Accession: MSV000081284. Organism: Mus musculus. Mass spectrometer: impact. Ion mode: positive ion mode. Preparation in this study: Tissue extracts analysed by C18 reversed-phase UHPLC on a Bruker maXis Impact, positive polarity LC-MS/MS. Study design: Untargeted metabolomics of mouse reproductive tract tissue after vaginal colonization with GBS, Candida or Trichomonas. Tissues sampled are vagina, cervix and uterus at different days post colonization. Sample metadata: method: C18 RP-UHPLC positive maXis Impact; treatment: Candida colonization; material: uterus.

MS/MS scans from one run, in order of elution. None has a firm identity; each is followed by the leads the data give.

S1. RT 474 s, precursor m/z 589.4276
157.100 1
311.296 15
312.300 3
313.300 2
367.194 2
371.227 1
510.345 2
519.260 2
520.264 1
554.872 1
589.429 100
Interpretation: Best ion formula, uncertain: C32H61O9+. A better scan would help confirm this. Confidence 0.68.
Annotated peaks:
- 157.100 C12H13+
- 311.296 C20H39O2+
- 367.194 C16H31O9+
- 371.227 C16H35O9+
- 589.429 precursor
Candidates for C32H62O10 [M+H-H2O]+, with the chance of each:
- 0.21 polysorbate 60, CCCCCCCCCCCCCCCCCC(=O)OCCOCC(OCCO)C1OCC(OCCO)C1OCCO
- 0.79 none of these

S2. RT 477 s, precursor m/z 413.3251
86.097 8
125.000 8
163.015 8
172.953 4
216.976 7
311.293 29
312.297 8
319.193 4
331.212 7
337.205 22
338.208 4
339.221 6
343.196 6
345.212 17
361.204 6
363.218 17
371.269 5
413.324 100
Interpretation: Low-mass fragments fit 86.097 C5H12N+.

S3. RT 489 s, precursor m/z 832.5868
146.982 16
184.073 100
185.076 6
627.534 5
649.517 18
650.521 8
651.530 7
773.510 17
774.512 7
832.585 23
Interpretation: Best ion formula, uncertain: C46H84NNaO8P+. Likely class: Glycerophospholipids. Confidence 0.61.
Annotated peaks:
- 146.982 C2H5NaO4P+
- 773.510 C43H75NaO8P+ (loss of C3H9N)
- 832.585 precursor

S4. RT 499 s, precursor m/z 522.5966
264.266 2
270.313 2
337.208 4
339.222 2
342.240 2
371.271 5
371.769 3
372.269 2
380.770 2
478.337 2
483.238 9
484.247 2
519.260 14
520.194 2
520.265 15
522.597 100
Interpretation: Best ion formula, uncertain: C36H76N+.

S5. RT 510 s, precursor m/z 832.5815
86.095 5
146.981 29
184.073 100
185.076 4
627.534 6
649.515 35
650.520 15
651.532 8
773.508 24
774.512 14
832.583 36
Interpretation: Best ion formula, uncertain: C46H84NNaO8P+. Likely class: Glycerophospholipids. Confidence 0.61.
Annotated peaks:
- 86.095 C5H12N+
- 146.981 C2H5NaO4P+
- 773.508 C43H75NaO8P+ (loss of C3H9N)
- 774.512 C43H76NaO8P+•
- 832.583 precursor

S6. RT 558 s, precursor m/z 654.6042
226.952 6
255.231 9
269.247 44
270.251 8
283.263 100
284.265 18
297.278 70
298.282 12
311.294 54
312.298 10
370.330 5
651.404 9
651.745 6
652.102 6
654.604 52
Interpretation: Best ion formula, uncertain: C40H80NO5+.
Annotated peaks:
- 255.231 C16H31O2+
- 269.247 C17H33O2+
- 283.263 C18H35O2+
- 297.278 C19H37O2+
- 311.294 C20H39O2+
- 370.330 C22H44NO3+
- 654.604 precursor

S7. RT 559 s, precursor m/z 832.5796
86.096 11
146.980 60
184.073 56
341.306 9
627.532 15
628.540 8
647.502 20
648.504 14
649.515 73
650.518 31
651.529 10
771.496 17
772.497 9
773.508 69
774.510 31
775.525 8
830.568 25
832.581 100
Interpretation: Best ion formula, uncertain: C46H84NNaO8P+. Likely class: Glycerophospholipids. Confidence 0.61.
Annotated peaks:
- 86.096 C5H12N+
- 341.306 C21H41O3+
- 648.504 C37H72NNaO4P+
- 773.508 C43H75NaO8P+ (loss of C3H9N)
- 775.525 C43H77NaO8P+ (loss of C3H7N)
- 832.581 precursor

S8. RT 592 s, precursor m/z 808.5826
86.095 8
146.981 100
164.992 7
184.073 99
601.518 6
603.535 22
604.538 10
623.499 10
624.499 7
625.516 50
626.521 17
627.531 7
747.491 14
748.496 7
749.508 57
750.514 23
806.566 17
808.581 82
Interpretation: Losses from the precursor: C3H9N to 749.508. Low-mass fragments fit 86.095 C5H12N+. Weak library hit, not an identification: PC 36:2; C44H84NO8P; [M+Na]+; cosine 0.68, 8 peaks.

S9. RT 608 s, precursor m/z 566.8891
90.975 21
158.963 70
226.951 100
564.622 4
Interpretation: Reads as inorganic or metal-containing ion. Confidence 0.80.

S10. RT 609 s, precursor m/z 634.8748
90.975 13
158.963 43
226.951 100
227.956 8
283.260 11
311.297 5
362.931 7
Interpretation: Reads as inorganic or metal-containing ion. Confidence 0.80.

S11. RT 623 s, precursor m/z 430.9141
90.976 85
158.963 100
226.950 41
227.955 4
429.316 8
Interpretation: Likely salt cluster ion: C6H6O12Na7+. Confidence 0.84.

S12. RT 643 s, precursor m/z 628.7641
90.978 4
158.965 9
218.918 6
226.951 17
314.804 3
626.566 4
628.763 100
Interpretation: Reads as inorganic or metal-containing ion. Confidence 0.80.

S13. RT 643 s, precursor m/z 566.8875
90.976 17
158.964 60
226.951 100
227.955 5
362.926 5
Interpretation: Reads as inorganic or metal-containing ion. Confidence 0.80.

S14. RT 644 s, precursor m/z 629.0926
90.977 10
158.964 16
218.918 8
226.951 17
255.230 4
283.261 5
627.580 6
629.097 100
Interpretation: Reads as inorganic or metal-containing ion. Confidence 0.80.

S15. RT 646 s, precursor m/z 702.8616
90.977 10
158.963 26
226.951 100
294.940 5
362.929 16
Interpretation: Likely salt cluster ion: C7H14O21P2Na9+. A better scan would help confirm this. Confidence 0.71.

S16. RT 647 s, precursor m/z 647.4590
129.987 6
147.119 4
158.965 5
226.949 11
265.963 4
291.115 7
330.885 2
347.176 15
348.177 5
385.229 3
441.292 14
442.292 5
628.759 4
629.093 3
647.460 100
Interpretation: Likely formula C42H63O3P ([M+H]+, ion C42H64O3P+).

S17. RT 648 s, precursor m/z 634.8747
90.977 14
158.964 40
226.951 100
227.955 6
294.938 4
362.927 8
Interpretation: Reads as inorganic or metal-containing ion. Confidence 0.80.

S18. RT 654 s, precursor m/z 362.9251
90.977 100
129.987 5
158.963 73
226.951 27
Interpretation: Reads as inorganic or metal-containing ion. Confidence 0.80.

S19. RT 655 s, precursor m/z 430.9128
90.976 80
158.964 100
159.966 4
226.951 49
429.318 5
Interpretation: Reads as inorganic or metal-containing ion. Confidence 0.80.

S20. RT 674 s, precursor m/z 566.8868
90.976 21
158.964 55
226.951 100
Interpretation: Reads as inorganic or metal-containing ion. Confidence 0.80.

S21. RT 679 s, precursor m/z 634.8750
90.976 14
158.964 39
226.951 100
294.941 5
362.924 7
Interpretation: Reads as inorganic or metal-containing ion. Confidence 0.80.

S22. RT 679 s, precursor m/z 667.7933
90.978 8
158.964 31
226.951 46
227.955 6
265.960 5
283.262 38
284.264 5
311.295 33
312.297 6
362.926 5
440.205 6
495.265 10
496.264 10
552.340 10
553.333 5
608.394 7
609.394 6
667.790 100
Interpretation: Reads as inorganic or metal-containing ion. Confidence 0.80.

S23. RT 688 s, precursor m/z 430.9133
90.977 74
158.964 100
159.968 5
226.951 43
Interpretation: Reads as inorganic or metal-containing ion. Confidence 0.80.

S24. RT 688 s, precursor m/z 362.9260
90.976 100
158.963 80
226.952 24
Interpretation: Reads as inorganic or metal-containing ion. Confidence 0.80.

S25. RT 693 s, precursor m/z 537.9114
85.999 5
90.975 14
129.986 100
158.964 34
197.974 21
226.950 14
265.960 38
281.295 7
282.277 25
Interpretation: Reads as inorganic or metal-containing ion. Confidence 0.80.
